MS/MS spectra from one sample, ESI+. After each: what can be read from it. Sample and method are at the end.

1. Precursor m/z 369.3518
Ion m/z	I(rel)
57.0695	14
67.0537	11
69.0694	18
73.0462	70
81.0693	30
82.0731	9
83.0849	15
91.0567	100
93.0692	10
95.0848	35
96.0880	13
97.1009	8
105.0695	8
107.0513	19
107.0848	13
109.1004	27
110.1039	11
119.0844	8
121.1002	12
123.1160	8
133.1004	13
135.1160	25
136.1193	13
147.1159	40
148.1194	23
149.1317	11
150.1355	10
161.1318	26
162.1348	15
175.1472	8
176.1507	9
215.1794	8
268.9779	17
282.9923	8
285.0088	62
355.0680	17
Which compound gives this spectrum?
Composition C27H45+; not identified further. A better scan would help confirm this. Some main peaks are unassigned, so the spectrum may be mixed. Retention time: 6.7 min.

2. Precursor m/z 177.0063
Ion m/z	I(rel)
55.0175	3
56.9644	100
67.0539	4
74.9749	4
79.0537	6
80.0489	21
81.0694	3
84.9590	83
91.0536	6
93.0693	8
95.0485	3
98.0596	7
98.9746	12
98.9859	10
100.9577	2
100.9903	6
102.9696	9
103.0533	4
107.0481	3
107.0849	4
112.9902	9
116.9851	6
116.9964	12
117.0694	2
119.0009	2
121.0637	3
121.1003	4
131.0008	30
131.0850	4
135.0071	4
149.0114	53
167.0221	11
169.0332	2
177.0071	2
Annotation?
Likely calcium adduct ion: CaC4H9O5+. Retention time: 6.7 min.

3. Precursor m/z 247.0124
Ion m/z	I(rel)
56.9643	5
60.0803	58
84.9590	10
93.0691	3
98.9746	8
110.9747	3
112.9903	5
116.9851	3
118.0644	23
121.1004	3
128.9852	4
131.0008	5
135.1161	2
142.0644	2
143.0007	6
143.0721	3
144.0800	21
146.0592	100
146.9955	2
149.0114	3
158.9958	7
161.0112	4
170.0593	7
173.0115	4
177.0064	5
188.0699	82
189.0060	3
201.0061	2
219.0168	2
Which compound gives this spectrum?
Likely calcium adduct ion: CaC8H10NO4Na+. Retention time: 6.7 min.

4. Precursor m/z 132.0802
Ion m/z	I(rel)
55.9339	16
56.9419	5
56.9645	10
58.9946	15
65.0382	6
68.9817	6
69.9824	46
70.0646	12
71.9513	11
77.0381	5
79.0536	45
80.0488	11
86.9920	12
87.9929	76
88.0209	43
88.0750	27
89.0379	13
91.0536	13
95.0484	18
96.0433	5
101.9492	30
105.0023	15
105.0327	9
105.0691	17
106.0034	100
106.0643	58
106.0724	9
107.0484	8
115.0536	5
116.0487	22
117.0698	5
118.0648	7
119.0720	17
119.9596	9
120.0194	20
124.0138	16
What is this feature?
Best ion formula, uncertain: C9H10N+. May be an in-source fragment. Some main peaks are unassigned, so the spectrum may be mixed. Retention time: 6.7 min.

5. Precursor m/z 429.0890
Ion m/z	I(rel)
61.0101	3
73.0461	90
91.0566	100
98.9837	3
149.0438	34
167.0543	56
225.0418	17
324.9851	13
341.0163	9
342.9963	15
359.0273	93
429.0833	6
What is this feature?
Likely siloxane background ion. Retention time: 6.7 min.

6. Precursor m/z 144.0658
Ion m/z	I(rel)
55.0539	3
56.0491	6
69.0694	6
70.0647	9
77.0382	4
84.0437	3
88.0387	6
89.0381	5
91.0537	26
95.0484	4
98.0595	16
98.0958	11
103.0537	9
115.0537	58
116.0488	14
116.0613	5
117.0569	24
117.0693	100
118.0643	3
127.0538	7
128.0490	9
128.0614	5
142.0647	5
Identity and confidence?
Mass differences fit CH2O2 to 98.0595. Fragments with one fitting formula: 128.0490 C9H6N+, 116.0488 C8H6N+, 115.0537 C9H7+, 103.0537 C8H7+, 98.0595 C5H8NO+, 91.0537 C7H7+, 88.0387 C3H6NO2+, 70.0647 C4H8N+, 69.0694 C5H9+, 56.0491 C3H6N+. Commonly read as 91.0537 (benzyl or tropylium), though other structures fit. Retention time: 6.7 min.

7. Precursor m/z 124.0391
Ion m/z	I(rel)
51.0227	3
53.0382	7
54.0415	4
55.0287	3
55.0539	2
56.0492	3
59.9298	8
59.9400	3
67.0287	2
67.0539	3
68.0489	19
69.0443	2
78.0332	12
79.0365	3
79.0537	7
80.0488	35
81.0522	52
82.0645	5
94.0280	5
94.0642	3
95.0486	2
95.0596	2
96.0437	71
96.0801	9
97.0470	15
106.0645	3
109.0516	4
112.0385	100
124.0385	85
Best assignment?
Likely formula C6H5NO2 ([M+H]+, ion C6H6NO2+). Retention time: 6.7 min.
Peak assignments: 124.0385 C6H6NO2+ precursor; 96.0437 C5H6NO+ loss of CO; 94.0280 C5H4NO+ loss of CH2O; 80.0488 C5H6N+ loss of CO2; 78.0332 C5H4N+ loss of CH2O2; 68.0489 C4H6N+ loss of C2O2; 53.0382 C4H5+ loss of C2HNO2

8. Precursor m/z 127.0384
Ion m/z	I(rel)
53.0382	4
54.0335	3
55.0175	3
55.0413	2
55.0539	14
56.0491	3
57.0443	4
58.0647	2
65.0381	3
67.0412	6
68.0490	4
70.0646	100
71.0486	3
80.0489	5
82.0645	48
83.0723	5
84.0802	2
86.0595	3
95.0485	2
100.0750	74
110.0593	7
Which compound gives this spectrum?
Fragments with one fitting formula: 55.0539 C4H7+. Retention time: 6.7 min.

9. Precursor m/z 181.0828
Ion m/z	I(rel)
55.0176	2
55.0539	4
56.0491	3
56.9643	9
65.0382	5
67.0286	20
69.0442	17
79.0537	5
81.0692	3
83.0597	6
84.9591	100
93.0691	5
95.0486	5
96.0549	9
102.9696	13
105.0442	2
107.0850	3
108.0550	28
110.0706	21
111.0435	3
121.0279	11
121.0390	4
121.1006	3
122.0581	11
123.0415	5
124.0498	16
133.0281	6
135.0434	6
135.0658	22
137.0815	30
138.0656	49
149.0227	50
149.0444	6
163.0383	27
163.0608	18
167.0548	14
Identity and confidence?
Best ion formula, uncertain: C8H14NaO3+. The call may need more than this one scan. Retention time: 6.7 min.

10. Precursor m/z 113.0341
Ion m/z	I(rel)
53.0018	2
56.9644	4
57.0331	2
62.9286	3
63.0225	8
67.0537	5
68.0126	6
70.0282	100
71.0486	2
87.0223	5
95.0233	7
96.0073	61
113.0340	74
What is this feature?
Tentatively Uracil, O=c1cc[nH]c(=O)[nH]1 (C4H4N2O2, [M+H]+). Likely class: Diazines. Retention time: 6.7 min.
Ranked candidates for C4H4N2O2 [M+H]+: Uracil, O=c1cc[nH]c(=O)[nH]1: 0.61; not listed: 0.39
Peak assignments: 113.0340 C4H5N2O2+ precursor; 96.0073 C4H2NO2+ loss of NH3; 95.0233 C4H3N2O+ loss of H2O; 70.0282 C3H4NO+ loss of HNCO; 68.0126 C3H2NO+ loss of CH3NO

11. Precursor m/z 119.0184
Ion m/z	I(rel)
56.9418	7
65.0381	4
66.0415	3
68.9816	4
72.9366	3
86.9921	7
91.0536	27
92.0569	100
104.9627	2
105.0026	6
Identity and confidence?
Likely magnesium adduct ion: MgC2H7O4+. A better scan would help confirm this. Retention time: 6.7 min.

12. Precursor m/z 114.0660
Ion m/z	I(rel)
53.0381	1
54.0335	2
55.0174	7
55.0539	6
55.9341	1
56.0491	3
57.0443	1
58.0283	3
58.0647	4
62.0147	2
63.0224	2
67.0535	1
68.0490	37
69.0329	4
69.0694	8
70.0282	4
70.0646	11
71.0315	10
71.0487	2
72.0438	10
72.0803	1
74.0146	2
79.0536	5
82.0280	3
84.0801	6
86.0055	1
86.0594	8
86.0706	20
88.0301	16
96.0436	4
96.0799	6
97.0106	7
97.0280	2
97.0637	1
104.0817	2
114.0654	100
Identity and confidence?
Likely formula C4H7N3O ([M+H]+, ion C4H8N3O+). Retention time: 6.7 min.

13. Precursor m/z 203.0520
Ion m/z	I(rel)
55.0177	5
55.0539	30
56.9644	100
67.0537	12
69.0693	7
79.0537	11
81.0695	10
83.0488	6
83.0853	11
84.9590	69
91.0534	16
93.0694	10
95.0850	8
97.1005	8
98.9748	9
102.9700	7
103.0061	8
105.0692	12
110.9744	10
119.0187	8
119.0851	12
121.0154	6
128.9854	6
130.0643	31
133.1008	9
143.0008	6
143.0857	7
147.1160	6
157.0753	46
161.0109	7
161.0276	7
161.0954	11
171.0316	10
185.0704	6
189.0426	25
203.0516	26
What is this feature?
Best ion formula, uncertain: C6H12NaO6+. The call may need more than this one scan. Some main peaks are unassigned, so the spectrum may be mixed. Retention time: 6.7 min.

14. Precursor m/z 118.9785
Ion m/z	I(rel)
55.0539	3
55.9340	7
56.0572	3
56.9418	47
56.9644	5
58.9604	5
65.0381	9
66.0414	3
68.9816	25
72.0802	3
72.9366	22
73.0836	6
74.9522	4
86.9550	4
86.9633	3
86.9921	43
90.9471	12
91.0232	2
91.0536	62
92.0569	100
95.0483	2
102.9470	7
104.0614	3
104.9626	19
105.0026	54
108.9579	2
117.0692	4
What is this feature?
Likely iron adduct ion: FeC2H7O2+. A better scan would help confirm this. Retention time: 6.7 min.

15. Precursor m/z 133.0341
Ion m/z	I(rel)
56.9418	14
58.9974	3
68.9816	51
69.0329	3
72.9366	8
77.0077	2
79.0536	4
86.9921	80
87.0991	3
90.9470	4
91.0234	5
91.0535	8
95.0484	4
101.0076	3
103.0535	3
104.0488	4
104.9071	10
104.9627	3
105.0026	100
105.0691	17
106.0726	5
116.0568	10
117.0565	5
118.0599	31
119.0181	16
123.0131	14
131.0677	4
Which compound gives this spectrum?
Likely magnesium adduct ion: MgC3H9O4+. Retention time: 6.7 min.

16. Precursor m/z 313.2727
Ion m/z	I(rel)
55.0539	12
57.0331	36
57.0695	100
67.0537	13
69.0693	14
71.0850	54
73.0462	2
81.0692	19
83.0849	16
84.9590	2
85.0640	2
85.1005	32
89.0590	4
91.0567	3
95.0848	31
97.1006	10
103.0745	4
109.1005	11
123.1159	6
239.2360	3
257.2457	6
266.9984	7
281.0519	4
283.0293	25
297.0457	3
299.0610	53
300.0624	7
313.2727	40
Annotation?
Tentatively the lipid MG 16:0 (C19H38O4, [M+H-H2O]+). Retention time: 6.7 min.
Peak assignments: 313.2727 C19H37O3+ precursor; 257.2457 C16H33O2+ loss of C3H4O; 123.1159 C9H15+; 109.1005 C8H13+; 97.1006 C7H13+; 95.0848 C7H11+; 85.1005 C6H13+; 83.0849 C6H11+; 81.0692 C6H9+; 71.0850 C5H11+; 69.0693 C5H9+; 67.0537 C5H7+; 57.0695 C4H9+; 57.0331 C3H5O+; 55.0539 C4H7+

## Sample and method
Organism: Homo sapiens
MS platform: Orbitrap Fusion Lumos
This injection: method: C18 HSS T3, positive mode; material: plasma (NIST RM 8231 suite); extract: cold ethanol protein precipitation; group: suite 1 material C
Study: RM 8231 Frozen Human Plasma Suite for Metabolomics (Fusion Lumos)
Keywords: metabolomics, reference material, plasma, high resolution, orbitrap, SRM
